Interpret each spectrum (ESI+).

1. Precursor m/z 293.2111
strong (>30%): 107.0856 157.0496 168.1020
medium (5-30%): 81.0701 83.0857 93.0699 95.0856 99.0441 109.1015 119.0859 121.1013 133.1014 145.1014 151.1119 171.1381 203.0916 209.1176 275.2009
The ion is C18H29O3+. Confidence 1.00. Observed at 3.7 min.
Assigned peaks: m/z 275.2009 C18H27O2+ loss of H2O | m/z 209.1176 C12H17O3+ loss of C6H12 | m/z 171.1381 C10H19O2+ | m/z 151.1119 C10H15O+ | m/z 145.1014 C11H13+ | m/z 133.1014 C10H13+ | m/z 121.1013 C9H13+ | m/z 119.0859 C9H11+ | m/z 109.1015 C8H13+ | m/z 107.0856 C8H11+ | m/z 99.0441 C5H7O2+ | m/z 95.0856 C7H11+ | m/z 93.0699 C7H9+ | m/z 83.0857 C6H11+ | m/z 81.0701 C6H9+

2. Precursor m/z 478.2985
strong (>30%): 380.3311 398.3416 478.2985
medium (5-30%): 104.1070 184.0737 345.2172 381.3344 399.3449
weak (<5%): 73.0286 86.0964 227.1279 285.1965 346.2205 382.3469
Tentative composition C27H44NO4S+. Likely class: Steroids and steroid derivatives. Confidence 0.63. Observed at 3.7 min.
Assigned peaks: m/z 478.2985 C27H44NO4S+ precursor | m/z 398.3416 C27H44NO+ loss of SO3 | m/z 382.3469 C27H44N+ loss of O4S | m/z 380.3311 C27H42N+ loss of H2O4S | m/z 104.1070 C5H14NO+

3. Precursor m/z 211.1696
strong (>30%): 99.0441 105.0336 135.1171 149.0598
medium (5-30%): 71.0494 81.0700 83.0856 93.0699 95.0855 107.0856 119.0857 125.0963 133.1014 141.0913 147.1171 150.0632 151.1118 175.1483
Likely formula C13H22O2 ([M+H]+, ion C13H23O2+). Confidence 0.99. Observed at 3.7 min.
Assigned peaks: m/z 175.1483 C13H19+ loss of 2 H2O | m/z 151.1118 C10H15O+ loss of C3H8O | m/z 147.1171 C11H15+ loss of C2H8O2 | m/z 141.0913 C8H13O2+ loss of C5H10 | m/z 135.1171 C10H15+ loss of C3H8O2 | m/z 133.1014 C10H13+ loss of C3H10O2 | m/z 125.0963 C8H13O+ loss of C5H10O | m/z 107.0856 C8H11+ | m/z 99.0441 C5H7O2+ | m/z 95.0855 C7H11+ | m/z 93.0699 C7H9+ | m/z 83.0856 C6H11+ | m/z 81.0700 C6H9+ | m/z 71.0494 C4H7O+

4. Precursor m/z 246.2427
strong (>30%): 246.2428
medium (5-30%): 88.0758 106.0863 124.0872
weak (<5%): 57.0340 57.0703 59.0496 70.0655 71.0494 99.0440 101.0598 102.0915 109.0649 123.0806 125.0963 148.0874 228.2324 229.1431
The ion is C14H32NO2+. Confidence 1.00. Observed at 3.7 min.
Assigned peaks: m/z 246.2428 C14H32NO2+ precursor | m/z 228.2324 C14H30NO+ loss of H2O | m/z 125.0963 C8H13O+ | m/z 101.0598 C5H9O2+ | m/z 71.0494 C4H7O+ | m/z 59.0496 C3H7O+ | m/z 57.0703 C4H9+ | m/z 57.0340 C3H5O+

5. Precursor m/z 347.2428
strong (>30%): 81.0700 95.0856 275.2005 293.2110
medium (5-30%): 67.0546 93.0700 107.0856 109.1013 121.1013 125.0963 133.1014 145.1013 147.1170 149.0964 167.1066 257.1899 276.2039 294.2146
Likely formula C18H34O6 ([M+H]+, ion C18H35O6+). Likely class: Fatty Acyls. Confidence 0.99. Observed at 3.7 min.
Assigned peaks: m/z 293.2110 C18H29O3+ loss of 3 H2O | m/z 275.2005 C18H27O2+ loss of H8O4 | m/z 257.1899 C18H25O+ loss of H10O5 | m/z 167.1066 C10H15O2+ | m/z 149.0964 C10H13O+ | m/z 147.1170 C11H15+ | m/z 145.1013 C11H13+ | m/z 133.1014 C10H13+ | m/z 125.0963 C8H13O+ | m/z 121.1013 C9H13+ | m/z 109.1013 C8H13+ | m/z 107.0856 C8H11+ | m/z 95.0856 C7H11+ | m/z 93.0700 C7H9+ | m/z 81.0700 C6H9+ | m/z 67.0546 C5H7+
Ranked candidates for C18H34O6 [M+H]+: Phloionic acid, O=C(O)CCCCCCCC(O)C(O)CCCCCCCC(=O)O (30%) | not listed (70%)

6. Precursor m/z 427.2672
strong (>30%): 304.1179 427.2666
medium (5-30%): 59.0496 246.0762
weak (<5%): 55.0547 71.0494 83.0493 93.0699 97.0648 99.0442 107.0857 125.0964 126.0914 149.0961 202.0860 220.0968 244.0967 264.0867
Tentative composition C21H40NaO7+. This ion alone may not settle the call. Observed at 3.7 min.

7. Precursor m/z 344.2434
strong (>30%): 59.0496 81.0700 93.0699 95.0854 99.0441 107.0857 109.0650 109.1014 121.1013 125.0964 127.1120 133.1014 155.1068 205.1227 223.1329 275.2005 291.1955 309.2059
Likely formula C18H30O5 ([M+NH4]+, ion C18H34NO5+). Confidence 0.85. Observed at 3.8 min.
Assigned peaks: m/z 309.2059 C18H29O4+ loss of H2O + NH3 | m/z 291.1955 C18H27O3+ loss of 2 H2O + NH3 | m/z 155.1068 C9H15O2+ | m/z 133.1014 C10H13+ | m/z 127.1120 C8H15O+ | m/z 125.0964 C8H13O+ | m/z 121.1013 C9H13+ | m/z 109.1014 C8H13+ | m/z 109.0650 C7H9O+ | m/z 107.0857 C8H11+ | m/z 99.0441 C5H7O2+ | m/z 95.0854 C7H11+ | m/z 93.0699 C7H9+ | m/z 81.0700 C6H9+ | m/z 59.0496 C3H7O+

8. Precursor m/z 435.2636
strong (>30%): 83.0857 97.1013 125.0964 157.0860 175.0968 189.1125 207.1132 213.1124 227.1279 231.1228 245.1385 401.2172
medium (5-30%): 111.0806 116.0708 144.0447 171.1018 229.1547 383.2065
Fragments with one fitting formula: 171.1018 C9H15O3+, 157.0860 C8H13O3+, 125.0964 C8H13O+, 116.0708 C5H10NO2+, 111.0806 C7H11O+, 97.1013 C7H13+, 83.0857 C6H11+. Ranked ion formulas (unconfirmed): C19H39N4O5S+ (91% of fragment height). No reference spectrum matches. Observed at 3.8 min.

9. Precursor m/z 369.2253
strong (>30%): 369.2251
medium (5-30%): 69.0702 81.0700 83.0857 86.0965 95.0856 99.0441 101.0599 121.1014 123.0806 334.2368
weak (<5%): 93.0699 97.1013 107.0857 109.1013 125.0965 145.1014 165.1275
Fragments with one fitting formula: 165.1275 C11H17O+, 145.1014 C11H13+, 125.0965 C8H13O+, 123.0806 C8H11O+, 121.1014 C9H13+, 109.1013 C8H13+, 107.0857 C8H11+, 101.0599 C5H9O2+, 99.0441 C5H7O2+, 97.1013 C7H13+, 95.0856 C7H11+, 93.0699 C7H9+, 86.0965 C5H12N+, 83.0857 C6H11+, 81.0700 C6H9+, 69.0702 C5H9+. Commonly read as 86.0965 (leucine or isoleucine immonium), though other structures fit. No confident formula. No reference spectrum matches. Observed at 3.8 min.

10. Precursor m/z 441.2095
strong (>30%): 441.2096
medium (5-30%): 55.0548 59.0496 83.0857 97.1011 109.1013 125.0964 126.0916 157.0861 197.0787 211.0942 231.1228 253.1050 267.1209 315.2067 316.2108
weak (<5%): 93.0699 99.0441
Fragments with one fitting formula: 157.0861 C8H13O3+, 126.0916 C7H12NO+, 125.0964 C8H13O+, 109.1013 C8H13+, 99.0441 C5H7O2+, 97.1011 C7H13+, 93.0699 C7H9+, 83.0857 C6H11+, 59.0496 C3H7O+, 55.0548 C4H7+. No confident formula. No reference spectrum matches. Observed at 3.8 min.

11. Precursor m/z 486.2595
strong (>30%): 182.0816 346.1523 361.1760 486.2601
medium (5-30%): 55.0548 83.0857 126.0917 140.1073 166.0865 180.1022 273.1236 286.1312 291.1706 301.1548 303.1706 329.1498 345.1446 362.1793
Likely formula C26H35N3O6 ([M+H]+, ion C26H36N3O6+). Confidence 0.74. Observed at 3.9 min.
Assigned peaks: m/z 486.2601 C26H36N3O6+ precursor | m/z 361.1760 C19H25N2O5+ | m/z 346.1523 C18H22N2O5+• | m/z 345.1446 C18H21N2O5+ | m/z 329.1498 C18H21N2O4+ | m/z 303.1706 C17H23N2O3+ | m/z 301.1548 C17H21N2O3+ | m/z 291.1706 C16H23N2O3+ | m/z 286.1312 C16H18N2O3+• | m/z 273.1236 C15H17N2O3+ | m/z 182.0816 C9H12NO3+ | m/z 180.1022 C10H14NO2+ | m/z 166.0865 C9H12NO2+ | m/z 140.1073 C8H14NO+ | m/z 126.0917 C7H12NO+ | m/z 83.0857 C6H11+ | m/z 55.0548 C4H7+

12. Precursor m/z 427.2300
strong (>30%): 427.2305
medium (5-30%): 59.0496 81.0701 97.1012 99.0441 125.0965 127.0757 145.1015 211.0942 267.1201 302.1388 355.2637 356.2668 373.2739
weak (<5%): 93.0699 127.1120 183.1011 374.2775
Likely formula C20H36O8 ([M+Na]+, ion C20H36NaO8+). Confidence 0.81. Observed at 3.9 min.
Assigned peaks: m/z 427.2305 C20H36NaO8+ precursor | m/z 267.1201 C12H20NaO5+ | m/z 211.0942 C9H16NaO4+ | m/z 183.1011 C10H15O3+ | m/z 145.1015 C11H13+ | m/z 127.1120 C8H15O+ | m/z 127.0757 C7H11O2+ | m/z 125.0965 C8H13O+ | m/z 99.0441 C5H7O2+ | m/z 97.1012 C7H13+ | m/z 93.0699 C7H9+ | m/z 81.0701 C6H9+ | m/z 59.0496 C3H7O+

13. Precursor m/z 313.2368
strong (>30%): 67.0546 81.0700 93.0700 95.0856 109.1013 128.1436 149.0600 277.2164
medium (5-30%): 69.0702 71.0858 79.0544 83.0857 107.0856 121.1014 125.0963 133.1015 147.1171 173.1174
Likely formula C18H32O4 ([M+H]+, ion C18H33O4+). Confidence 0.78. Observed at 3.9 min.
Assigned peaks: m/z 277.2164 C18H29O2+ loss of 2 H2O | m/z 173.1174 C9H17O3+ | m/z 149.0600 C9H9O2+ | m/z 147.1171 C11H15+ | m/z 133.1015 C10H13+ | m/z 125.0963 C8H13O+ | m/z 121.1014 C9H13+ | m/z 109.1013 C8H13+ | m/z 107.0856 C8H11+ | m/z 95.0856 C7H11+ | m/z 93.0700 C7H9+ | m/z 83.0857 C6H11+ | m/z 81.0700 C6H9+ | m/z 79.0544 C6H7+ | m/z 71.0858 C5H11+ | m/z 69.0702 C5H9+ | m/z 67.0546 C5H7+

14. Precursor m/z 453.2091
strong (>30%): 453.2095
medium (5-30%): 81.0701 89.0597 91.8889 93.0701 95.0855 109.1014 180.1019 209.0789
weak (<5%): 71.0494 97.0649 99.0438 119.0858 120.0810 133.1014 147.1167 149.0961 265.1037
Fragments with one fitting formula: 149.0961 C10H13O+, 147.1167 C11H15+, 133.1014 C10H13+, 120.0810 C8H10N+, 119.0858 C9H11+, 109.1014 C8H13+, 99.0438 C5H7O2+, 97.0649 C6H9O+, 95.0855 C7H11+, 93.0701 C7H9+, 89.0597 C4H9O2+, 81.0701 C6H9+, 71.0494 C4H7O+. Commonly read as 120.0810 (phenylalanine immonium), 89.0597 (polyethylene glycol unit), though other structures fit. No confident formula. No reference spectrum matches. Observed at 3.9 min.

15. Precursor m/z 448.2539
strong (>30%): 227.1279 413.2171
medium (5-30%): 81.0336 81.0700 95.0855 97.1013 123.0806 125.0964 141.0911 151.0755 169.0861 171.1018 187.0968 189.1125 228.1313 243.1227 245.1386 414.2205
Tentative composition C21H38NO9+. Observed at 3.9 min.
Assigned peaks: m/z 413.2171 C21H33O8+ loss of H2O + NH3 | m/z 245.1386 C12H21O5+ | m/z 243.1227 C12H19O5+ | m/z 227.1279 C12H19O4+ | m/z 189.1125 C9H17O4+ | m/z 187.0968 C9H15O4+ | m/z 171.1018 C9H15O3+ | m/z 169.0861 C9H13O3+ | m/z 151.0755 C9H11O2+ | m/z 141.0911 C8H13O2+ | m/z 125.0964 C8H13O+ | m/z 123.0806 C8H11O+ | m/z 97.1013 C7H13+ | m/z 95.0855 C7H11+ | m/z 81.0700 C6H9+ | m/z 81.0336 C5H5O+

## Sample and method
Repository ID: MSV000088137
